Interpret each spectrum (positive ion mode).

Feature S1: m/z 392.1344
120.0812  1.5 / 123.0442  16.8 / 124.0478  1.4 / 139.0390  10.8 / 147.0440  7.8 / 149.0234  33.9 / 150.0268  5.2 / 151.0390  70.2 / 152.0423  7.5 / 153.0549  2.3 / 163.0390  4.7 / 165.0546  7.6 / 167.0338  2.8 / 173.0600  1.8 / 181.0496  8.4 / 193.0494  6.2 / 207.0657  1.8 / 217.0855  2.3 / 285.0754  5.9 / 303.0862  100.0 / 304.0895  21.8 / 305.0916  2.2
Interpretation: C19H22NO8+; most likely C19H18O8 as [M+NH4]+. No structure assigned. Elutes at 94 s.
Annotated peaks: 123.0442 C7H7O2+; 139.0390 C7H7O3+; 147.0440 C9H7O2+; 149.0234 C8H5O3+; 151.0390 C8H7O3+; 163.0390 C9H7O3+; 165.0546 C9H9O3+; 181.0496 C9H9O4+; 193.0494 C10H9O4+ (loss of C9H13NO4); 285.0754 C16H13O5+ (loss of C3H9NO3); 303.0862 C16H15O6+ (loss of C3H7NO2)

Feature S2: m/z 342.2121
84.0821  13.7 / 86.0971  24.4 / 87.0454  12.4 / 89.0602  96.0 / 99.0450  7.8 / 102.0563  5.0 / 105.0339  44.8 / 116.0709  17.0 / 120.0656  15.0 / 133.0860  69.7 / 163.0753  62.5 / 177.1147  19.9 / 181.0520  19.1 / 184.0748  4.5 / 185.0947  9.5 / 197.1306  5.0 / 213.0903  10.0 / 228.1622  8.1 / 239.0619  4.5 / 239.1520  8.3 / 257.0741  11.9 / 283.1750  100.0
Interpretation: Composition C14H32NO8+; not identified further. A better scan would help confirm this. Elutes at 94 s.
Annotated peaks: 89.0602 C4H9O2+; 99.0450 C5H7O2+; 105.0339 C7H5O+; 133.0860 C6H13O3+; 163.0753 C10H11O2+ (loss of C4H21NO6); 177.1147 C11H15NO+•; 283.1750 C12H27O7+ (loss of C2H5NO)

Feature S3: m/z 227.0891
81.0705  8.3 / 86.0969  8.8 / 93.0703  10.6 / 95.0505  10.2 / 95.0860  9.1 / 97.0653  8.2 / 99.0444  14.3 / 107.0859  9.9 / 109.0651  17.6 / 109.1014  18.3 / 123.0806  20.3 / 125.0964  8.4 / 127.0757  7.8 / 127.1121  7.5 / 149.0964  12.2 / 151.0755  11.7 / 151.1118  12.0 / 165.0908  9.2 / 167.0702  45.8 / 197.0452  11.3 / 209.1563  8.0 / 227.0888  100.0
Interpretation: Small ions: 127.1121 C8H15O+, 127.0757 C7H11O2+, 125.0964 C8H13O+, 99.0444 C5H7O2+, 97.0653 C6H9O+, 95.0860 C7H11+, 81.0705 C6H9+. Elutes at 94 s.

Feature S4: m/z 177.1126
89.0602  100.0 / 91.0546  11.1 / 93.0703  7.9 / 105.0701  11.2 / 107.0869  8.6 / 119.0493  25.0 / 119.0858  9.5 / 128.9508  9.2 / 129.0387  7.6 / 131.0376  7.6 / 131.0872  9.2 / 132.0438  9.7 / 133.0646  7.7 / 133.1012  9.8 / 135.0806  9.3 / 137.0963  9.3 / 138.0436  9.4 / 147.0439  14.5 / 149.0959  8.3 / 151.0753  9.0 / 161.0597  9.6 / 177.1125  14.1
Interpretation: Ion formula probably C8H17O4+. Elutes at 95 s.
Annotated peaks: 89.0602 C4H9O2+ (loss of C4H8O2); 91.0546 C7H7+ (loss of CH10O4); 93.0703 C7H9+ (loss of CH8O4); 105.0701 C8H9+ (loss of H8O4); 177.1125 C8H17O4+ (precursor)

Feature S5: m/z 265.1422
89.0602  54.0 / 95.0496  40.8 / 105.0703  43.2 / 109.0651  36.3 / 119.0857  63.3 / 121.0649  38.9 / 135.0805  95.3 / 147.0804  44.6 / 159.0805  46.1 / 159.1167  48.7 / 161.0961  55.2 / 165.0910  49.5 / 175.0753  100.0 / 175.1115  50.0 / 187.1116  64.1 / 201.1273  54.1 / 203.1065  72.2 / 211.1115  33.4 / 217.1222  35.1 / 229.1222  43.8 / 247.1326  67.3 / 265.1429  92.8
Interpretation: Losses from the precursor: H2O to 247.1326, 2 H2O to 229.1222, 3 H2O to 211.1115, CH2O2 + H2O to 201.1273. Ranked ion formulas (unconfirmed): C15H21O4+ (score 0.84, explains 100%). If C15H21O4+: fragment formulas: 247.1326 C15H19O3+, 229.1222 C15H17O2+, 217.1222 C14H17O2+, 211.1115 C15H15O+, 203.1065 C13H15O2+, 201.1273 C14H17O+, 187.1116 C13H15O+, 175.1115 C12H15O+, 175.0753 C11H11O2+, 165.0910 C10H13O2+, 161.0961 C11H13O+, 159.1167 C12H15+, 159.0805 C11H11O+, 147.0804 C10H11O+, 135.0805 C9H11O+, 121.0649 C8H9O+, 119.0857 C9H11+, 109.0651 C7H9O+, 105.0703 C8H9+, 95.0496 C6H7O+. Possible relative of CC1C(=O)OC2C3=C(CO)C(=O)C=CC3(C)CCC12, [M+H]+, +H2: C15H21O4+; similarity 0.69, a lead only. Elutes at 97 s.

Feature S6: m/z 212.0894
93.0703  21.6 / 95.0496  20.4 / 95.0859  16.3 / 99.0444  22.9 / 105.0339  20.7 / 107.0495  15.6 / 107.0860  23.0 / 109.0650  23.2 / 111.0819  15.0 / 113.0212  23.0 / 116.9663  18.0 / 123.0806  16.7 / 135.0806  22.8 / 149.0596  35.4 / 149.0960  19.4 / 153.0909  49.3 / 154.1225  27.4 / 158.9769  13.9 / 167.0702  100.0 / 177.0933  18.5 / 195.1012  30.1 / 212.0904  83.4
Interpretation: Ion formula probably C8H15NNaO4+. Much of the strong signal is not assigned to this ion. Elutes at 98 s.

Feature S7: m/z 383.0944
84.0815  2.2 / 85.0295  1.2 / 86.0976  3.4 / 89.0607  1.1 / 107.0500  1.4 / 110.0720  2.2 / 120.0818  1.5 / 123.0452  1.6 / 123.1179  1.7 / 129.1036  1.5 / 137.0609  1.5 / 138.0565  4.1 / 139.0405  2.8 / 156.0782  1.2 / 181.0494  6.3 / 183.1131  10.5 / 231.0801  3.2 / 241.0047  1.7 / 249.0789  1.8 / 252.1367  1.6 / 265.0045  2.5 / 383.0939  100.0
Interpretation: Small ions: 107.0500 C7H7O+, 84.0815 C5H10N+. Possible markers: 84.0815 (lysine or pipecolate immonium). Elutes at 100 s.

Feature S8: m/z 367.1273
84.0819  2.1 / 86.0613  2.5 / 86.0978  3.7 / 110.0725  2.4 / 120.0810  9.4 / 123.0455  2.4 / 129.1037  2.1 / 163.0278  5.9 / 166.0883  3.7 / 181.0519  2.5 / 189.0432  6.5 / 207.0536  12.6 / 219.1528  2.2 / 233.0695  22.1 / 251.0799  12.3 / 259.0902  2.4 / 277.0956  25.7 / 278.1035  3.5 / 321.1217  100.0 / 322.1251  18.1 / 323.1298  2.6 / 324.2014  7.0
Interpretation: Losses from the precursor: CH2O2 to 321.1217. Small ions: 120.0810 C8H10N+. Elutes at 100 s.

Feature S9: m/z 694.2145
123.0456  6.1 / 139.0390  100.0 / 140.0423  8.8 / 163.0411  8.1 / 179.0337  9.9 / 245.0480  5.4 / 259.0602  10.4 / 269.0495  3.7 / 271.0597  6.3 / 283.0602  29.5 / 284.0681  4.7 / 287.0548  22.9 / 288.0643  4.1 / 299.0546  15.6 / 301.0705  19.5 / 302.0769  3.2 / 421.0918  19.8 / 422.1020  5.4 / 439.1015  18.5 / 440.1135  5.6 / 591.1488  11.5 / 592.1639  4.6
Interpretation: Small ions: 139.0390 C7H7O3+. Ranked ion formulas (unconfirmed): C35H36NO14+ (score 0.38, explains 92%). Elutes at 100 s.

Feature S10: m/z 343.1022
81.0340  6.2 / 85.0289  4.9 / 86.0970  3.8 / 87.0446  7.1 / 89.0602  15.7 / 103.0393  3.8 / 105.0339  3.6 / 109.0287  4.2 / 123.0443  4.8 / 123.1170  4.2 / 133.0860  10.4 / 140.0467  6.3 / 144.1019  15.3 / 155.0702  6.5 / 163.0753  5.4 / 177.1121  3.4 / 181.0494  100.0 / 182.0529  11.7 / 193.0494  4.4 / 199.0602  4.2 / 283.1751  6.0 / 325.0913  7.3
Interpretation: [M+H-H2O]+ of C15H20O10; a weak lead is COc1cc(C(=O)OCC2OC(O)C(O)C(O)C2O)cc(OC)c1O or something close to it. Elutes at 101 s.
Annotated peaks: 81.0340 C5H5O+; 85.0289 C4H5O2+; 87.0446 C4H7O2+; 89.0602 C4H9O2+; 109.0287 C6H5O2+; 123.0443 C7H7O2+; 123.1170 C9H15+; 133.0860 C6H13O3+; 155.0702 C8H11O3+ (loss of C7H8O6); 163.0753 C10H11O2+ (loss of C5H8O7); 181.0494 C9H9O4+ (loss of C6H10O5); 193.0494 C10H9O4+ (loss of C5H10O5); 199.0602 C9H11O5+ (loss of C6H8O4); 325.0913 C15H17O8+ (loss of H2O)
Candidates for C15H20O10 [M+H-H2O]+, with the chance of each: COc1cc(C(=O)OCC2OC(O)C(O)C(O)C2O)cc(OC)c1O, p=0.38; Benzoic acid + 1O, 2MeO, O-Hex, COc1cc(C(=O)OC2OC(CO)C(O)C(O)C2O)cc(OC)c1O, p=0.09; none of these, p=0.53

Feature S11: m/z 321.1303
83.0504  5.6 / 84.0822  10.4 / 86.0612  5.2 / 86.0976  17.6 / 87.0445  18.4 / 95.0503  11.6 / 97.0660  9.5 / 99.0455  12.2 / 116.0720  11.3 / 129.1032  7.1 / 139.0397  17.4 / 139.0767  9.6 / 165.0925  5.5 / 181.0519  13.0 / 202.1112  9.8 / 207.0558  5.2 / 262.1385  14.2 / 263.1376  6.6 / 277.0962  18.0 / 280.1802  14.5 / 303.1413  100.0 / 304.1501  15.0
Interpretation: Small ions: 139.0397 C7H7O3+, 87.0445 C4H7O2+. Elutes at 101 s.

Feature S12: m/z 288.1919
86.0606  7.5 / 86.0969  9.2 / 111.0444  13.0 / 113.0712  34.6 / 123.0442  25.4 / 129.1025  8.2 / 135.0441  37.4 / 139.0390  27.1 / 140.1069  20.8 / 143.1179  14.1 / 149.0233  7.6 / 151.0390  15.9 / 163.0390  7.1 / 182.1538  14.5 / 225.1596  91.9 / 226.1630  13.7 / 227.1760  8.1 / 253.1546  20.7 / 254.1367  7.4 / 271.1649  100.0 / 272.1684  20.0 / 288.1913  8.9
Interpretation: C13H26N3O4+; most likely C13H25N3O4 as [M+H]+. No structure assigned. Likely class: Carboxylic acids and derivatives. Elutes at 102 s.
Annotated peaks: 86.0606 C4H8NO+; 86.0969 C5H12N+; 111.0444 C6H7O2+ (loss of C7H19N3O2); 113.0712 C5H9N2O+ (loss of C8H17NO3); 123.0442 C7H7O2+ (loss of C6H19N3O2); 129.1025 C6H13N2O+ (loss of C7H13NO3); 135.0441 C8H7O2+ (loss of C5H19N3O2); 139.0390 C7H7O3+ (loss of C6H19N3O); 140.1069 C8H14NO+ (loss of C5H12N2O3); 143.1179 C7H15N2O+ (loss of C6H11NO3); 149.0233 C8H5O3+ (loss of C5H21N3O); 151.0390 C8H7O3+ (loss of C5H19N3O); 182.1538 C11H20NO+ (loss of C2H6N2O3); 225.1596 C12H21N2O2+ (loss of CH5NO2); 227.1760 C12H23N2O2+ (loss of CH3NO2); 253.1546 C13H21N2O3+ (loss of H2O + NH3); 271.1649 C13H23N2O4+ (loss of NH3); 288.1913 C13H26N3O4+ (precursor)
Candidates for C13H25N3O4 [M+H]+, with the chance of each: Citrulline-C7:0, CCCCCCC(=O)NC(CCCNC(N)=O)C(=O)O (in silico), p=0.10; none of these, p=0.90

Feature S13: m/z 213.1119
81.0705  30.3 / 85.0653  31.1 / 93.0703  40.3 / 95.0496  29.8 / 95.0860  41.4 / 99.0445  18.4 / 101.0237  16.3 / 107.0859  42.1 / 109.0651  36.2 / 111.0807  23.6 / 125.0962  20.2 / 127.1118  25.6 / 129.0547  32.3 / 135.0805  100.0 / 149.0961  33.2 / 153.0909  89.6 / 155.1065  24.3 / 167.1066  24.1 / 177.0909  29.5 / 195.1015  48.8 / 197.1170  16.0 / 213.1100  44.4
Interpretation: Composition C11H17O4+; not identified further. A better scan would help confirm this. Elutes at 103 s.
Annotated peaks: 81.0705 C6H9+ (loss of C5H8O4); 85.0653 C5H9O+ (loss of C6H8O3); 93.0703 C7H9+ (loss of C4H8O4); 95.0496 C6H7O+ (loss of C5H10O3); 95.0860 C7H11+ (loss of C4H6O4); 99.0445 C5H7O2+ (loss of C6H10O2); 101.0237 C4H5O3+ (loss of C7H12O); 107.0859 C8H11+ (loss of C3H6O4); 109.0651 C7H9O+ (loss of C4H8O3); 111.0807 C7H11O+ (loss of C4H6O3); 125.0962 C8H13O+ (loss of C3H4O3); 127.1118 C8H15O+ (loss of C3H2O3); 129.0547 C6H9O3+ (loss of C5H8O); 135.0805 C9H11O+ (loss of C2H6O3); 149.0961 C10H13O+ (loss of CH2O2 + H2O); 153.0909 C9H13O2+ (loss of C2H4O2); 155.1065 C9H15O2+ (loss of C2H2O2); 167.1066 C10H15O2+ (loss of CH2O2); 177.0909 C11H13O2+ (loss of 2 H2O); 195.1015 C11H15O3+ (loss of H2O); 213.1100 C11H17O4+ (precursor)

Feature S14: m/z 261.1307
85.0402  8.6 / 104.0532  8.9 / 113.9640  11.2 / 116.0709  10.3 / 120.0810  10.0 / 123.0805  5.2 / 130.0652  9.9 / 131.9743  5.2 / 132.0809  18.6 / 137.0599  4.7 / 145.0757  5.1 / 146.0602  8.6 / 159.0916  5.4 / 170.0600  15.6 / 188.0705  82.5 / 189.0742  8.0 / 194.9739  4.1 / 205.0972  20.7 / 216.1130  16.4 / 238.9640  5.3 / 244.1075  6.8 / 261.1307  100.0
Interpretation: Small ions: 132.0809 C9H10N+, 123.0805 C8H11O+, 120.0810 C8H10N+, 116.0709 C5H10NO2+. Elutes at 103 s.

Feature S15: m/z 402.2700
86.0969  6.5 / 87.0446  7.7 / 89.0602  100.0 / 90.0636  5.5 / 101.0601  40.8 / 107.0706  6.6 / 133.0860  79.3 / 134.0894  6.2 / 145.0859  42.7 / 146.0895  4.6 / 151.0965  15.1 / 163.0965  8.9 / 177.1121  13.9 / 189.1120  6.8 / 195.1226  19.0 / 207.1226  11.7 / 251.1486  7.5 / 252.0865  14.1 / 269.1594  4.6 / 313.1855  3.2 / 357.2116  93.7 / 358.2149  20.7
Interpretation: C17H40NO9+; most likely C17H36O9 as [M+NH4]+. No structure assigned. Elutes at 104 s.
Annotated peaks: 87.0446 C4H7O2+; 89.0602 C4H9O2+; 101.0601 C5H9O2+; 107.0706 C4H11O3+; 133.0860 C6H13O3+; 145.0859 C7H13O3+; 151.0965 C6H15O4+; 163.0965 C7H15O4+; 177.1121 C8H17O4+; 189.1120 C9H17O4+; 195.1226 C8H19O5+; 207.1226 C9H19O5+ (loss of C8H21NO4); 269.1594 C11H25O7+ (loss of C6H15NO2); 357.2116 C15H33O9+ (loss of C2H7N)

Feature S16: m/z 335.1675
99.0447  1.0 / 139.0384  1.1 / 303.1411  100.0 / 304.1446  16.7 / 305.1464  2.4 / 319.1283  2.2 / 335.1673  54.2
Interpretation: Ion formula probably C13H28NaO8+. Another ion of the same compound would help confirm this. Elutes at 105 s.
Annotated peaks: 303.1411 C12H24NaO7+ (loss of CH4O); 335.1673 C13H28NaO8+ (precursor)

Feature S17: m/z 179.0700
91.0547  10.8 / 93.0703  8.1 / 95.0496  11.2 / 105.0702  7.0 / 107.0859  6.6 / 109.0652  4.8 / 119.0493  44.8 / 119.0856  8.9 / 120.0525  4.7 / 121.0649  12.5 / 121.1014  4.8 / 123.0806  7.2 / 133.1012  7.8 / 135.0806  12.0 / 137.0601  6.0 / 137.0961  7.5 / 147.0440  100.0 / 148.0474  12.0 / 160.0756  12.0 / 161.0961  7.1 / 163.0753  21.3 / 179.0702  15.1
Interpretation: [M+H]+ of C10H10O3; a weak lead is Methyl 4-hydroxycinnamate, COC(=O)C=Cc1ccc(O)cc1 or something close to it. Elutes at 105 s.
Annotated peaks: 91.0547 C7H7+ (loss of C3H4O3); 93.0703 C7H9+ (loss of C3H2O3); 95.0496 C6H7O+ (loss of C4H4O2); 105.0702 C8H9+ (loss of C2H2O3); 107.0859 C8H11+ (loss of C2O3); 109.0652 C7H9O+ (loss of C3H2O2); 119.0493 C8H7O+ (loss of C2H4O2); 121.0649 C8H9O+ (loss of C2H2O2); 123.0806 C8H11O+ (loss of C2O2); 135.0806 C9H11O+ (loss of CO2); 137.0601 C8H9O2+ (loss of C2H2O); 147.0440 C9H7O2+ (loss of CH4O); 179.0702 C10H11O3+ (precursor)
Candidates for C10H10O3 [M+H]+, with the chance of each: Methyl 4-hydroxycinnamate, COC(=O)C=Cc1ccc(O)cc1, p=0.38; Coniferyl aldehyde, COc1cc(C=CC=O)ccc1O, p=0.07; none of these, p=0.55

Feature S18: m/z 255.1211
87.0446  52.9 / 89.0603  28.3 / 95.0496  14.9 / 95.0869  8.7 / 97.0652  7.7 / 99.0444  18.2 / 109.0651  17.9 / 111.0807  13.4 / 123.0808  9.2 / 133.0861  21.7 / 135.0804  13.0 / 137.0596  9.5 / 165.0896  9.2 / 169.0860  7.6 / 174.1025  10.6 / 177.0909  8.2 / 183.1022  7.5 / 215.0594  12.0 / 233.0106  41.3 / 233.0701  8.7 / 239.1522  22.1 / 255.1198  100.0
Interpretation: Ion formula probably C11H20NaO5+. Another ion of the same compound would help confirm this. Elutes at 106 s.
Annotated peaks: 87.0446 C4H7O2+ (loss of C7H13NaO3); 89.0603 C4H9O2+ (loss of C7H11NaO3); 95.0496 C6H7O+ (loss of C5H13NaO4); 97.0652 C6H9O+ (loss of C5H11NaO4); 99.0444 C5H7O2+ (loss of C6H13NaO3); 109.0651 C7H9O+ (loss of C4H11NaO4); 111.0807 C7H11O+ (loss of C4H9NaO4); 123.0808 C8H11O+ (loss of C3H9NaO4); 133.0861 C6H13O3+ (loss of C5H7NaO2); 135.0804 C9H11O+ (loss of C2H9NaO4); 137.0596 C8H9O2+ (loss of C3H11NaO3); 165.0896 C8H14NaO2+ (loss of C3H6O3); 169.0860 C9H13O3+ (loss of C2H7NaO2); 177.0909 C11H13O2+ (loss of H7NaO3); 183.1022 C10H15O3+ (loss of CH5NaO2); 255.1198 C11H20NaO5+ (precursor)

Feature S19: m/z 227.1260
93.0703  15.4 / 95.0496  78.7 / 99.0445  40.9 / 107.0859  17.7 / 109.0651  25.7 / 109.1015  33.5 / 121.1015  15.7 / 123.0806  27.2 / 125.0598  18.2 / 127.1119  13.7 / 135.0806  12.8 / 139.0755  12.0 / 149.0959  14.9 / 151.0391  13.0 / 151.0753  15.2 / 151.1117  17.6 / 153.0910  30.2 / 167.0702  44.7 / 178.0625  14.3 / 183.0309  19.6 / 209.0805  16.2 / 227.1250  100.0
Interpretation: Small ions: 135.0806 C9H11O+, 127.1119 C8H15O+, 125.0598 C7H9O2+, 123.0806 C8H11O+. Elutes at 106 s.

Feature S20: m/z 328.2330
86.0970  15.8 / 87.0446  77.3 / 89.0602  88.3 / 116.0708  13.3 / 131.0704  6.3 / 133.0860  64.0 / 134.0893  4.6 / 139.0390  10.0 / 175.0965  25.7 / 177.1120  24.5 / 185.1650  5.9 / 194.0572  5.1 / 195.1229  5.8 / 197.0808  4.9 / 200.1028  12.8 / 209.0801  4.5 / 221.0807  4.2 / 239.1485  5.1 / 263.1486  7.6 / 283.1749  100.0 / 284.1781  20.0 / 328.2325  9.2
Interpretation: C14H34NO7+; most likely C14H30O7 as [M+NH4]+. No structure assigned. Elutes at 107 s.
Annotated peaks: 87.0446 C4H7O2+; 89.0602 C4H9O2+; 131.0704 C6H11O3+ (loss of C8H23NO4); 133.0860 C6H13O3+ (loss of C8H21NO4); 139.0390 C7H7O3+ (loss of C7H27NO4); 175.0965 C8H15O4+ (loss of C6H19NO3); 177.1120 C8H17O4+ (loss of C6H17NO3); 195.1229 C8H19O5+ (loss of C6H15NO2); 239.1485 C10H23O6+ (loss of C4H11NO); 283.1749 C12H27O7+ (loss of C2H7N); 328.2325 C14H34NO7+ (precursor)
Candidates for C14H30O7 [M+NH4]+, with the chance of each: CCOCCOCCOCCOCCOCCOCCO, p=0.30; 2-[2-[2-[2-(2,2-diethoxyethoxy)ethoxy]ethoxy]ethoxy]ethanol, CCOC(COCCOCCOCCOCCO)OCC, p=0.03; none of these, p=0.67

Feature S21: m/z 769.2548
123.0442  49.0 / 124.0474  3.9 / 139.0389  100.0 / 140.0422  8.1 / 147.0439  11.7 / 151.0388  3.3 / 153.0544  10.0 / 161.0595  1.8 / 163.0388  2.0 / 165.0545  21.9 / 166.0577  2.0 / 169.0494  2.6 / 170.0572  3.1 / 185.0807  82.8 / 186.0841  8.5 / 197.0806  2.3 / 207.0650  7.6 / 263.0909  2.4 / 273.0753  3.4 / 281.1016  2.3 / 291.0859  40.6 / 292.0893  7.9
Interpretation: Ion formula probably C35H45O19+. Elutes at 108 s.
Annotated peaks: 123.0442 C7H7O2+; 139.0389 C7H7O3+; 147.0439 C9H7O2+; 153.0544 C8H9O3+; 165.0545 C9H9O3+; 185.0807 C9H13O4+; 207.0650 C11H11O4+; 291.0859 C15H15O6+

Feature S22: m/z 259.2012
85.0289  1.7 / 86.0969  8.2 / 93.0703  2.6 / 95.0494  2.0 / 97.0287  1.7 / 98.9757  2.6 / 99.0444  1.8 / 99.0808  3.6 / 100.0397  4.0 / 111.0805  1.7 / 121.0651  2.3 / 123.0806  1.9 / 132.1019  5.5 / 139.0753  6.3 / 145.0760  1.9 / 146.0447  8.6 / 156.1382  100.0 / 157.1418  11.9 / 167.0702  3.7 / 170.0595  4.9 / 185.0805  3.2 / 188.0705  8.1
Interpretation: Ion formula probably C13H27N2O3+. Elutes at 108 s.
Annotated peaks: 86.0969 C5H12N+ (loss of C8H15NO3); 100.0397 C4H6NO2+ (loss of C9H21NO); 132.1019 C6H14NO2+ (loss of C7H13NO); 139.0753 C8H11O2+ (loss of C5H16N2O); 156.1382 C9H18NO+ (loss of C4H9NO2)
Candidates for C13H26N2O3 [M+H]+, with the chance of each: 2-[3-(hexanoylamino)propyl-dimethylazaniumyl]acetate, CCCCCC(=O)NCCC[N+](C)(C)CC(=O)[O-], p=0.44; none of these, p=0.56

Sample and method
Listed for the study as a whole: Homo sapiens, environmental samples
Mass spectrometer: Orbitrap (Q-Exactive)
Preparation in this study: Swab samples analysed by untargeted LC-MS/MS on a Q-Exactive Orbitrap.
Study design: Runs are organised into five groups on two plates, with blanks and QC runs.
Material: swab
MassIVE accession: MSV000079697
